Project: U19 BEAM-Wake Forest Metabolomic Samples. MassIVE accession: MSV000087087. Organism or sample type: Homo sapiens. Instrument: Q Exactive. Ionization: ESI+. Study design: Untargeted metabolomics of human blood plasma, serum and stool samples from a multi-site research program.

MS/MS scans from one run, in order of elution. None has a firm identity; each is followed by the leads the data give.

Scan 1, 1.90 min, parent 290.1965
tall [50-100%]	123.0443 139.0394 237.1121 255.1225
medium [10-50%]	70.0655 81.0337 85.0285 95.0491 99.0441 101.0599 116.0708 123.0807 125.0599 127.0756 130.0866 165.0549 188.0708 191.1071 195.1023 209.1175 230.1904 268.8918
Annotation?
Best ion formula, uncertain: C14H28NO5+. This scan alone may not settle the call.
Assigned peaks: 70.0655: C4H8N+; 81.0337: C5H5O+; 85.0285: C4H5O2+; 95.0491: C6H7O+; 99.0441: C5H7O2+; 101.0599: C5H9O2+; 116.0708: C5H10NO2+; 123.0443: C7H7O2+; 123.0807: C8H11O+; 125.0599: C7H9O2+; 127.0756: C7H11O2+; 130.0866: C6H12NO2+; 139.0394: C7H7O3+; 191.1071: C12H15O2+ (C2H13NO3 lost); 195.1023: C11H15O3+ (C3H13NO2 lost); 209.1175: C12H17O3+ (C2H11NO2 lost)

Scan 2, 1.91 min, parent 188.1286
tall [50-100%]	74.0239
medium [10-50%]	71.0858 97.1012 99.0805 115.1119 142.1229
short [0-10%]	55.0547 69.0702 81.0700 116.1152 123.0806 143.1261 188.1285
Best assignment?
Likely 2-amino-4-oxononanoic acid, CCCCCC(=O)CC(N)C(=O)O (C9H17NO3, [M+H]+).
Candidates for C9H17NO3 [M+H]+, with the chance of each: 2-amino-4-oxononanoic acid, CCCCCC(=O)CC(N)C(=O)O, p=70%; none of these, p=30%
Assigned peaks: 55.0547: C4H7+; 71.0858: C5H11+ (piece *CCCCC); 74.0239: C2H4NO2+; 97.1012: C7H13+ (C2H5NO3 lost); 99.0805: C6H11O+ (piece *C(=O)CCCCC); 115.1119: C7H15O+ (piece *CC(=O)CCCCC); 142.1229: C8H16NO+ (CH2O2 lost); 188.1285: C9H18NO3+ precursor

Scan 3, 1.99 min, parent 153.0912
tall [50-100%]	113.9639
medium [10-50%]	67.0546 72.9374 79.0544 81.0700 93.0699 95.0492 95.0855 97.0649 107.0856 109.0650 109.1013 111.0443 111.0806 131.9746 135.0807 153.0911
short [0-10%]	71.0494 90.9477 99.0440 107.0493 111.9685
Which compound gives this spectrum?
Likely formula C9H12O2 ([M+H]+, ion C9H13O2+).
Assigned peaks: 67.0546: C5H7+ (C4H6O2 lost); 71.0494: C4H7O+ (C5H6O lost); 79.0544: C6H7+ (C3H6O2 lost); 81.0700: C6H9+ (C3H4O2 lost); 93.0699: C7H9+ (C2H4O2 lost); 95.0492: C6H7O+ (C3H6O lost); 95.0855: C7H11+ (C2H2O2 lost); 97.0649: C6H9O+ (C3H4O lost); 99.0440: C5H7O2+ (C4H6 lost); 107.0493: C7H7O+ (C2H6O lost); 107.0856: C8H11+ (CH2O2 lost); 109.0650: C7H9O+ (C2H4O lost); 109.1013: C8H13+ (CO2 lost); 111.0443: C6H7O2+ (C3H6 lost); 111.0806: C7H11O+ (C2H2O lost); 135.0807: C9H11O+ (H2O lost); 153.0911: C9H13O2+ precursor

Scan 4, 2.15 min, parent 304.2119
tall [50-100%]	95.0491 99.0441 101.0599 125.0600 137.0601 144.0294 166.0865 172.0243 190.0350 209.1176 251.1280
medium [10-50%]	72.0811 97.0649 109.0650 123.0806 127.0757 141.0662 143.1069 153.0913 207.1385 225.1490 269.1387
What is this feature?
The ion is C15H30NO5+. Class: Fatty Acyls. This scan alone may not settle the call.
Assigned peaks: 72.0811: C4H10N+; 95.0491: C6H7O+; 97.0649: C6H9O+; 99.0441: C5H7O2+; 101.0599: C5H9O2+; 109.0650: C7H9O+; 123.0806: C8H11O+; 125.0600: C7H9O2+; 127.0757: C7H11O2+; 137.0601: C8H9O2+; 143.1069: C8H15O2+; 144.0294: C5H6NO4+; 153.0913: C9H13O2+; 166.0865: C9H12NO2+; 207.1385: C13H19O2+ (C2H11NO3 lost); 209.1176: C12H17O3+ (C3H13NO2 lost); 225.1490: C13H21O3+ (C2H9NO2 lost)

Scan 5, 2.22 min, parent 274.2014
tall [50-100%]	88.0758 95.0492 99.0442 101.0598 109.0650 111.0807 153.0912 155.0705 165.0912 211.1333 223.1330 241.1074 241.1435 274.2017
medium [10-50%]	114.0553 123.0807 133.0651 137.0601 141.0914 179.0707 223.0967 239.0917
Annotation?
Best ion formula, uncertain: C14H28NO4+. This scan alone may not settle the call.
Assigned peaks: 88.0758: C4H10NO+; 95.0492: C6H7O+; 99.0442: C5H7O2+; 101.0598: C5H9O2+; 109.0650: C7H9O+; 111.0807: C7H11O+; 114.0553: C5H8NO2+; 123.0807: C8H11O+; 133.0651: C9H9O+; 137.0601: C8H9O2+; 141.0914: C8H13O2+; 211.1333: C12H19O3+ (C2H9NO lost); 274.2017: C14H28NO4+ precursor

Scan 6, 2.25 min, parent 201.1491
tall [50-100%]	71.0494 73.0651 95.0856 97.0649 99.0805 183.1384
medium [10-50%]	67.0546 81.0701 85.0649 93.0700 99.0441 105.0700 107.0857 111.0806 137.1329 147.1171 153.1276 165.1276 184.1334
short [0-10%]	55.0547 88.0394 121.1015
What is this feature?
Likely formula C11H20O3 ([M+H]+, ion C11H21O3+).
Assigned peaks: 55.0547: C4H7+; 67.0546: C5H7+; 71.0494: C4H7O+; 73.0651: C4H9O+; 81.0701: C6H9+; 85.0649: C5H9O+; 93.0700: C7H9+; 95.0856: C7H11+; 97.0649: C6H9O+; 99.0441: C5H7O2+; 99.0805: C6H11O+; 105.0700: C8H9+ (C3H12O3 lost); 107.0857: C8H11+ (C3H10O3 lost); 111.0806: C7H11O+ (C4H10O2 lost); 121.1015: C9H13+ (C2H8O3 lost); 137.1329: C10H17+ (CH2O2 + H2O lost); 147.1171: C11H15+ (3 H2O lost); 153.1276: C10H17O+ (CH4O2 lost); 165.1276: C11H17O+ (2 H2O lost); 183.1384: C11H19O2+ (H2O lost)

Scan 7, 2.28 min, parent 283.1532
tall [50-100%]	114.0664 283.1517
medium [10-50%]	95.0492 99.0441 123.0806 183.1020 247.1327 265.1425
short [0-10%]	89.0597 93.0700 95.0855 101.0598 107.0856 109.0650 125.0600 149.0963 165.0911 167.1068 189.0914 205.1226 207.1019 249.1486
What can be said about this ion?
Precursor loses H2O to 265.1425, 2 H2O to 247.1327. Low-mass fragments fit 149.0963 C10H13O+, 125.0600 C7H9O2+, 123.0806 C8H11O+, 114.0664 C4H8N3O+, 109.0650 C7H9O+, 107.0856 C8H11+, 101.0598 C5H9O2+, 99.0441 C5H7O2+, 95.0855 C7H11+, 95.0492 C6H7O+, 93.0700 C7H9+, 89.0597 C4H9O2+. No formula scored well. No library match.

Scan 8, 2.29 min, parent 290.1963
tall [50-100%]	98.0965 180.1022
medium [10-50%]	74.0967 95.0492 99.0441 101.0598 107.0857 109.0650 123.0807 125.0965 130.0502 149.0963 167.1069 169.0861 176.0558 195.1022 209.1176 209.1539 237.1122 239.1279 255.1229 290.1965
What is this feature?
Best ion formula, uncertain: C14H28NO5+. This scan alone may not settle the call.
Assigned peaks: 74.0967: C4H12N+; 95.0492: C6H7O+; 98.0965: C6H12N+; 99.0441: C5H7O2+; 101.0598: C5H9O2+; 107.0857: C8H11+; 109.0650: C7H9O+; 123.0807: C8H11O+; 125.0965: C8H13O+; 130.0502: C5H8NO3+; 149.0963: C10H13O+; 176.0558: C6H10NO5+; 195.1022: C11H15O3+ (C3H13NO2 lost); 209.1176: C12H17O3+ (C2H11NO2 lost); 209.1539: C13H21O2+ (CH7NO3 lost); 290.1965: C14H28NO5+ precursor
